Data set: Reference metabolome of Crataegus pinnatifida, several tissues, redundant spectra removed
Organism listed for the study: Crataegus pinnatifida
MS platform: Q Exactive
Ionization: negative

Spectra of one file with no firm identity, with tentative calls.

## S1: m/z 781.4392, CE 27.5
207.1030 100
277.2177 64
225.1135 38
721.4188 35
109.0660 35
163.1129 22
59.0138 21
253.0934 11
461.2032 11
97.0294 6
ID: Tentative composition C41H65O14-. Estimated probability 0.58.
Peak formulas, by exact mass: 59.0138 C2H3O2-; 97.0294 C5H5O2-; 109.0660 C7H9O-; 163.1129 C11H15O-; 207.1030 C12H15O3-; 225.1135 C12H17O4-; 253.0934 C9H17O8-; 277.2177 C18H29O2-; 461.2032 C21H33O11-; 721.4188 C39H61O12- (C2H4O2 lost)

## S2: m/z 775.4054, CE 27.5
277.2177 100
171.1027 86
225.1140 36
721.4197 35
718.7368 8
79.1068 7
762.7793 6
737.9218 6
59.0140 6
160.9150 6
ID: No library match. No confident formula. Small ions: 171.1027 C9H15O3-, 59.0140 C2H3O2-.

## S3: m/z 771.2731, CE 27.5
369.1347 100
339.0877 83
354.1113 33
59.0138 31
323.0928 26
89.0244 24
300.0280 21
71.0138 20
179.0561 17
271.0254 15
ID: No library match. No confident formula. Small ions: 89.0244 C3H5O3-, 71.0138 C3H3O2-, 59.0138 C2H3O2-.
